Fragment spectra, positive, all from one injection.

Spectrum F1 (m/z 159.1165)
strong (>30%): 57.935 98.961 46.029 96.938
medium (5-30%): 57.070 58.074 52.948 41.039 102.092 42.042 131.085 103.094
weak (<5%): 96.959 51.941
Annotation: Ion formula probably C12H15+. The call may need more than this one scan. Much of the strong signal is not assigned to this ion. Eluted at 519 s.

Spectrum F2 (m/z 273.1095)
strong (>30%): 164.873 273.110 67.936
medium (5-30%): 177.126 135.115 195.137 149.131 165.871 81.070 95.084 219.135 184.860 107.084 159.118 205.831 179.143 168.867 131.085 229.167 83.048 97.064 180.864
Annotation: Ion formula C14H18NaO4+; adduct and structure open. This ion alone may not settle the call. Much of the strong signal is not assigned to this ion. Eluted at 510 s.

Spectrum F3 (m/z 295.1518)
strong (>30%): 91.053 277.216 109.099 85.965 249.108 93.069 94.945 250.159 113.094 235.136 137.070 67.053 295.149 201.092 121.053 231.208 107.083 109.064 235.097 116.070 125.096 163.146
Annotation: Ion formula probably C14H24NaO5+. The call may need more than this one scan. Eluted at 513 s.

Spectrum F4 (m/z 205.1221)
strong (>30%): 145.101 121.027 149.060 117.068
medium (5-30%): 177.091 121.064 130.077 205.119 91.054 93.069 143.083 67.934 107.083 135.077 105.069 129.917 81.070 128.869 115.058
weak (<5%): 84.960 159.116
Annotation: Ion formula C13H17O2+; adduct and structure open. A better scan would help confirm this. Confidence 0.96. Eluted at 511 s.
Annotated peaks: m/z 177.091 C11H13O2+ (loss of C2H4); m/z 159.116 C12H15+ (loss of CH2O2); m/z 149.060 C9H9O2+ (loss of C4H8); m/z 145.101 C11H13+ (loss of C2H4O2); m/z 130.077 C10H10+•; m/z 121.064 C8H9O+ (loss of C5H8O); m/z 121.027 C7H5O2+ (loss of C6H12); m/z 93.069 C7H9+ (loss of C6H8O2); m/z 91.054 C7H7+ (loss of C6H10O2); m/z 81.070 C6H9+ (loss of C7H8O2)

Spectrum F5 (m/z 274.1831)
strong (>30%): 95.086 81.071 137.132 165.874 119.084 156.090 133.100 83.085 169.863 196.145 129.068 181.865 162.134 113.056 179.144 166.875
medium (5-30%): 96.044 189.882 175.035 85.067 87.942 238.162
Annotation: C14H28NO2S+; most likely C14H27NO2S as [M+H]+. No structure assigned. Much of the strong signal is not assigned to this ion. Eluted at 521 s.

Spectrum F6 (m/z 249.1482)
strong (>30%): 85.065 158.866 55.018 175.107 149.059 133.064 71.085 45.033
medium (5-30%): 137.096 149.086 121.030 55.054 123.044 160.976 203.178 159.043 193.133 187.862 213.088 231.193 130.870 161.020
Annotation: C15H21O3+; most likely C15H20O3 as [M+H]+. No structure assigned. Confidence 0.79. Eluted at 517 s.
Annotated peaks: m/z 149.059 C9H9O2+ (loss of C6H12O); m/z 137.096 C9H13O+ (loss of C6H8O2); m/z 133.064 C9H9O+ (loss of C6H12O2); m/z 123.044 C7H7O2+ (loss of C8H14O); m/z 85.065 C5H9O+ (loss of C10H12O2); m/z 71.085 C5H11+ (loss of C10H10O3); m/z 55.054 C4H7+ (loss of C11H14O3); m/z 55.018 C3H3O+ (loss of C12H18O2); m/z 45.033 C2H5O+

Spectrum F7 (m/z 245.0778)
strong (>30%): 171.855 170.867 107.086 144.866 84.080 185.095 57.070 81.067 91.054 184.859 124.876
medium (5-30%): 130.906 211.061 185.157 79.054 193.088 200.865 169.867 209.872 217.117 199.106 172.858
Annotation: Low-mass fragments fit 107.086 C8H11+, 91.054 C7H7+, 84.080 C5H10N+, 79.054 C6H7+, 57.070 C4H9+. Often a marker: 91.054 (benzyl or tropylium), 84.080 (lysine or pipecolate immonium); isomers are possible. Eluted at 513 s.

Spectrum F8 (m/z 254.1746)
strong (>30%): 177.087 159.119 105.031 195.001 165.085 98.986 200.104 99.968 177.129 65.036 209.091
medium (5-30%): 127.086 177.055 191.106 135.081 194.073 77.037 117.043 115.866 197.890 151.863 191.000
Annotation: No annotation. Eluted at 518 s.

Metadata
Source: Homo sapiens
Instrument: 6545 Q-TOF LC/MS
Method: reversed-phase LC
Dose: 5 uL injection
Title: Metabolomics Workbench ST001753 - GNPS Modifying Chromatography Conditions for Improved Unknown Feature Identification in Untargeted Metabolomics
